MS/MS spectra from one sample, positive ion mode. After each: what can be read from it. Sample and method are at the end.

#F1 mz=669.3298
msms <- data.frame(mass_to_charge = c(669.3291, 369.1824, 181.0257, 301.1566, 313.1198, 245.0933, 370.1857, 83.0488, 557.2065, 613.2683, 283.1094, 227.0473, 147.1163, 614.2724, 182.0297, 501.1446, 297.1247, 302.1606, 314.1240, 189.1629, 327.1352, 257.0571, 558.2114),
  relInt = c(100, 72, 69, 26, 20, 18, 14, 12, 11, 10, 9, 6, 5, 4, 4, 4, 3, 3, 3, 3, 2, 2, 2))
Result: Best ion formula, uncertain: C34H55O9P2+. Confidence 0.57. RT = 16.0 min.
Assigned peaks: m/z 83.0488 C5H7O+; m/z 147.1163 C11H15+; m/z 181.0257 C5H10O5P+; m/z 245.0933 C11H18O4P+; m/z 369.1824 C19H30O5P+; m/z 501.1446 C22H31O9P2+; m/z 557.2065 C26H39O9P2+; m/z 613.2683 C30H47O9P2+ loss of C4H8; m/z 669.3291 C34H55O9P2+ (precursor)

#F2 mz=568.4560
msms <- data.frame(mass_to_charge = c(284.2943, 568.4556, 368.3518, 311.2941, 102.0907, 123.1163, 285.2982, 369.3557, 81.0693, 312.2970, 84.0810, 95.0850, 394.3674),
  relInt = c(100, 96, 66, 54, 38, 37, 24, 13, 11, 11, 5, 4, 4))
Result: Likely formula C33H61NO6 ([M+H]+, ion C33H62NO6+). Class: Fatty Acyls. This scan alone may not settle the call. Confidence 0.90. RT = 16.1 min.
Assigned peaks: m/z 81.0693 C6H9+; m/z 84.0810 C5H10N+; m/z 102.0907 C5H12NO+; m/z 123.1163 C9H15+; m/z 284.2943 C18H38NO+; m/z 311.2941 C20H39O2+; m/z 368.3518 C23H46NO2+; m/z 568.4556 C33H62NO6+ (precursor)
Structure candidates for C33H61NO6 [M+H]+, most likely first: 0.20 CCCCCCCCCCCCCCCCCC(=O)OCCN1C(C)(C)CC(OC(=O)CCC(=O)O)CC1(C)C (in silico); 0.80 not listed

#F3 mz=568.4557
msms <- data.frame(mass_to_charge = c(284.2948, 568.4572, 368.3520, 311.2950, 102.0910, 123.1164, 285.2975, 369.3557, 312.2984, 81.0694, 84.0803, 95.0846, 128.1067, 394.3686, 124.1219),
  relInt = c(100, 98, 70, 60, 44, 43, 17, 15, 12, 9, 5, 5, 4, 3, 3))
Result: Likely formula C33H61NO6 ([M+H]+, ion C33H62NO6+). Class: Fatty Acyls. This scan alone may not settle the call. Confidence 0.88. RT = 16.1 min.
Assigned peaks: m/z 81.0694 C6H9+; m/z 84.0803 C5H10N+; m/z 95.0846 C7H11+; m/z 102.0910 C5H12NO+; m/z 123.1164 C9H15+; m/z 284.2948 C18H38NO+; m/z 311.2950 C20H39O2+; m/z 368.3520 C23H46NO2+; m/z 568.4572 C33H62NO6+ (precursor)
Structure candidates for C33H61NO6 [M+H]+, most likely first: 0.18 CCCCCCCCCCCCCCCCCC(=O)OCCN1C(C)(C)CC(OC(=O)CCC(=O)O)CC1(C)C (in silico); 0.82 not listed

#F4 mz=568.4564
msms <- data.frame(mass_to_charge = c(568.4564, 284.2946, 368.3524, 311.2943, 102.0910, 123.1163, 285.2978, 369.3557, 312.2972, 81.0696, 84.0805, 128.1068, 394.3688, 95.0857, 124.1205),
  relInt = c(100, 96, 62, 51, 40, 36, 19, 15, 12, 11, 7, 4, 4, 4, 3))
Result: Likely formula C33H61NO6 ([M+H]+, ion C33H62NO6+). This scan alone may not settle the call. Confidence 0.91. RT = 16.1 min.
Assigned peaks: m/z 81.0696 C6H9+; m/z 84.0805 C5H10N+; m/z 102.0910 C5H12NO+; m/z 123.1163 C9H15+; m/z 284.2946 C18H38NO+; m/z 311.2943 C20H39O2+; m/z 368.3524 C23H46NO2+; m/z 568.4564 C33H62NO6+ (precursor)
Structure candidates for C33H61NO6 [M+H]+, most likely first: 0.20 CCCCCCCCCCCCCCCCCC(=O)OCCN1C(C)(C)CC(OC(=O)CCC(=O)O)CC1(C)C (in silico); 0.80 not listed

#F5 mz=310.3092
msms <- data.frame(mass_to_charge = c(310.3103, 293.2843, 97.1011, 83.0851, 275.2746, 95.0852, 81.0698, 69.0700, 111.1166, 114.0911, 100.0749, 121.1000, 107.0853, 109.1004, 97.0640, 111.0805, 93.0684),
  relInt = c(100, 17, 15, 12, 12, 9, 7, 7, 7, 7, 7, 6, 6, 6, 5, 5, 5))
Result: Likely the lipid FA 20:1 amide (C20H39NO, [M+H]+). Confidence 0.89. RT = 16.2 min.
Assigned peaks: m/z 69.0700 C5H9+; m/z 81.0698 C6H9+; m/z 83.0851 C6H11+; m/z 93.0684 C7H9+; m/z 95.0852 C7H11+; m/z 97.0640 C6H9O+; m/z 97.1011 C7H13+; m/z 100.0749 C5H10NO+; m/z 107.0853 C8H11+; m/z 109.1004 C8H13+; m/z 111.0805 C7H11O+; m/z 111.1166 C8H15+; m/z 114.0911 C6H12NO+; m/z 121.1000 C9H13+; m/z 275.2746 C20H35+ loss of H2O + NH3; m/z 293.2843 C20H37O+ loss of NH3; m/z 310.3103 C20H40NO+ (precursor)

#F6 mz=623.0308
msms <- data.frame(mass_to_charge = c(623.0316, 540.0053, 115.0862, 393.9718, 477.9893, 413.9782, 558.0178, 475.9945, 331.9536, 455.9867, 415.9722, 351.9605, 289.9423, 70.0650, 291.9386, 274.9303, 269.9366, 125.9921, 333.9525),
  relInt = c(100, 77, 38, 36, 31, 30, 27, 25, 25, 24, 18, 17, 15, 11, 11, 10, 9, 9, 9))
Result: Low-mass fragments fit 115.0862 C5H11N2O+, 70.0650 C4H8N+. No confident formula. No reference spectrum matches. RT = 16.4 min

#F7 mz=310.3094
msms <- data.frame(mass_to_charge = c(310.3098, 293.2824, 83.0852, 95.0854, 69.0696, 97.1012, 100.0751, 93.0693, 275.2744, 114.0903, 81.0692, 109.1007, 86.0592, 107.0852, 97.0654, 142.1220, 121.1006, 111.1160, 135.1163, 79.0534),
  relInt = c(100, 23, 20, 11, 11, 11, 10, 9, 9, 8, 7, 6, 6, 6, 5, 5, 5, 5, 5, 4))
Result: Likely the lipid FA 20:1 amide (C20H39NO, [M+H]+). Confidence 0.89. RT = 16.5 min.
Assigned peaks: m/z 69.0696 C5H9+; m/z 79.0534 C6H7+; m/z 81.0692 C6H9+; m/z 83.0852 C6H11+; m/z 86.0592 C4H8NO+; m/z 93.0693 C7H9+; m/z 95.0854 C7H11+; m/z 97.0654 C6H9O+; m/z 97.1012 C7H13+; m/z 100.0751 C5H10NO+; m/z 107.0852 C8H11+; m/z 109.1007 C8H13+; m/z 111.1160 C8H15+; m/z 114.0903 C6H12NO+; m/z 121.1006 C9H13+; m/z 135.1163 C10H15+; m/z 142.1220 C8H16NO+; m/z 275.2744 C20H35+ loss of H2O + NH3; m/z 293.2824 C20H37O+ loss of NH3; m/z 310.3098 C20H40NO+ (precursor)

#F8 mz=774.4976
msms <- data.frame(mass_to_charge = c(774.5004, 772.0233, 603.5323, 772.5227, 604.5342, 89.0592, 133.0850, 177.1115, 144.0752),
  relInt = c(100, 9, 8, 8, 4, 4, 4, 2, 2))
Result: Low-mass fragments fit 144.0752 C5H10N3O2+, 89.0592 C4H9O2+. Commonly read as 89.0592 (polyethylene glycol unit), though other structures fit. No confident formula. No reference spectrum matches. RT = 16.5 min

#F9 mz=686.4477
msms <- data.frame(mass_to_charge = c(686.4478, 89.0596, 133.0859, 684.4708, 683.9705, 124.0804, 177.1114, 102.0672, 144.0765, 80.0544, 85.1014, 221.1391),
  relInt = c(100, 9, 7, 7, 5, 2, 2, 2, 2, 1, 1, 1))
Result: Low-mass fragments fit 89.0596 C4H9O2+, 85.1014 C6H13+. Commonly read as 89.0596 (polyethylene glycol unit), though other structures fit. No confident formula. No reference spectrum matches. RT = 16.7 min

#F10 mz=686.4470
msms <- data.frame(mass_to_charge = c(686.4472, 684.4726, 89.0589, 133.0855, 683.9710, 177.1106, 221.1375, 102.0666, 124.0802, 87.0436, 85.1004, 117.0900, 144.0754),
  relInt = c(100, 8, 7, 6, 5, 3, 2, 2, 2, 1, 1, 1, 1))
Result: Best ion formula, uncertain: C36H64NO11+. This spectrum alone may not be enough to confirm it. Confidence 0.53. RT = 16.7 min.
Assigned peaks: m/z 85.1004 C6H13+; m/z 87.0436 C4H7O2+; m/z 89.0589 C4H9O2+; m/z 117.0900 C6H13O2+; m/z 133.0855 C6H13O3+; m/z 177.1106 C8H17O4+; m/z 221.1375 C10H21O5+; m/z 686.4472 C36H64NO11+ (precursor)

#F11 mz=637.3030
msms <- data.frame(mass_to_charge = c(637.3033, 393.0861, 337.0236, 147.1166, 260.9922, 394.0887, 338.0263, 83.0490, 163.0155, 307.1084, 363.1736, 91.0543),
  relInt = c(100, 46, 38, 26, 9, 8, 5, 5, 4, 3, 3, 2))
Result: Low-mass fragments fit 147.1166 C11H15+, 91.0543 C7H7+. No confident formula. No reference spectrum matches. RT = 16.7 min

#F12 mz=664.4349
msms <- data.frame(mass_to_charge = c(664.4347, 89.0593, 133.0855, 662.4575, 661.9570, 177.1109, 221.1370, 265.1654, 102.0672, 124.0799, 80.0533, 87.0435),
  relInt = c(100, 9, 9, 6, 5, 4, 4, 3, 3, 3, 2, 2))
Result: Low-mass fragments fit 89.0593 C4H9O2+, 87.0435 C4H7O2+. Commonly read as 89.0593 (polyethylene glycol unit), though other structures fit. No confident formula. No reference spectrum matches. RT = 16.7 min

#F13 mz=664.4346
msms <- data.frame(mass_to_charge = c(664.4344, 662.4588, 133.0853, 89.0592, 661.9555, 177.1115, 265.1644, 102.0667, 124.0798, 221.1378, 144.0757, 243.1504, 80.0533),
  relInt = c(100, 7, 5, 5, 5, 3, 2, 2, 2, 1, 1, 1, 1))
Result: Low-mass fragments fit 144.0757 C5H10N3O2+, 89.0592 C4H9O2+. Commonly read as 89.0592 (polyethylene glycol unit), though other structures fit. No confident formula. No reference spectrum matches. RT = 16.7 min

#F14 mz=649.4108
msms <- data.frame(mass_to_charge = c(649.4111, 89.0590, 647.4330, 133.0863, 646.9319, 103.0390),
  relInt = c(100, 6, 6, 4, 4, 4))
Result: Best ion formula, uncertain: C31H62NaO12+. Confidence 0.60. RT = 16.8 min.
Assigned peaks: m/z 89.0590 C4H9O2+; m/z 103.0390 C4H7O3+; m/z 133.0863 C6H13O3+; m/z 649.4111 C31H62NaO12+ (precursor)
Structure candidates for C31H62O12 [M+Na]+, most likely first: 0.40 CCCCCCCCCCCOCCOCCOCCOCCOCCOCCOCCOCCOCCOCC(=O)O; 0.60 not listed

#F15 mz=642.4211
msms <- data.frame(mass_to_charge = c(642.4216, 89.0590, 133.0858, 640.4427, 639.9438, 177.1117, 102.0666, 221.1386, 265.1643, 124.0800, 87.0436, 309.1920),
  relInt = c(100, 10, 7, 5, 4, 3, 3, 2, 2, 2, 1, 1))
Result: Low-mass fragments fit 89.0590 C4H9O2+, 87.0436 C4H7O2+. Commonly read as 89.0590 (polyethylene glycol unit), though other structures fit. No confident formula. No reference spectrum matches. RT = 16.8 min

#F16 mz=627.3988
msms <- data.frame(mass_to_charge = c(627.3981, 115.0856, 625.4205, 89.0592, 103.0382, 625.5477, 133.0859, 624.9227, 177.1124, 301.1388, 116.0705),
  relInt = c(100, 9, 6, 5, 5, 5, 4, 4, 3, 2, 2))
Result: Low-mass fragments fit 116.0705 C5H10NO2+, 115.0856 C5H11N2O+, 103.0382 C4H7O3+, 89.0592 C4H9O2+. Commonly read as 89.0592 (polyethylene glycol unit), though other structures fit. No confident formula. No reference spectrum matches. RT = 16.8 min

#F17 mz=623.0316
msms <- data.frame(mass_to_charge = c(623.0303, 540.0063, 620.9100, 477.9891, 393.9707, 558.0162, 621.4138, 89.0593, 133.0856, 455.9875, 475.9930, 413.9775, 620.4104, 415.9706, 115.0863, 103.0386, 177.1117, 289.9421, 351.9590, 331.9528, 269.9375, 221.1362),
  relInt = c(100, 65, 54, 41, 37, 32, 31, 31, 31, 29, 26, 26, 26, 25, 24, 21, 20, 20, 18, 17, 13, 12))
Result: Low-mass fragments fit 115.0863 C5H11N2O+, 103.0386 C4H7O3+, 89.0593 C4H9O2+. Commonly read as 89.0593 (polyethylene glycol unit), though other structures fit. No confident formula. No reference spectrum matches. RT = 16.8 min

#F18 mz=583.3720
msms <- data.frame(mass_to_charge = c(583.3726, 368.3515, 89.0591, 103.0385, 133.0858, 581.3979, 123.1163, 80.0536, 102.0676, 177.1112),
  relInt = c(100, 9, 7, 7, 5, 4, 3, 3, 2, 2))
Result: Low-mass fragments fit 123.1163 C9H15+, 103.0385 C4H7O3+, 89.0591 C4H9O2+. Commonly read as 89.0591 (polyethylene glycol unit), though other structures fit. No confident formula. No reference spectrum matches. RT = 16.9 min

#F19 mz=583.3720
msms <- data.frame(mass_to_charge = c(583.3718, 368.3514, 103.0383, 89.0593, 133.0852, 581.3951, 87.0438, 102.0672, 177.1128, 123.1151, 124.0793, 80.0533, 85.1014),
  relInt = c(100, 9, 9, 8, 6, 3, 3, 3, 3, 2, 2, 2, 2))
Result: Low-mass fragments fit 103.0383 C4H7O3+, 89.0593 C4H9O2+, 87.0438 C4H7O2+, 85.1014 C6H13+. Commonly read as 89.0593 (polyethylene glycol unit), though other structures fit. No confident formula. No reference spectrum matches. RT = 16.9 min

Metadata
Sample origin: Burkholderia cenocepacia
Mass spectrometer: impact II
Medium: M9 minimal medium
Strain: J2315
Method: positive mode, impact II
Extract: ethyl acetate
Genotype: wild type
Data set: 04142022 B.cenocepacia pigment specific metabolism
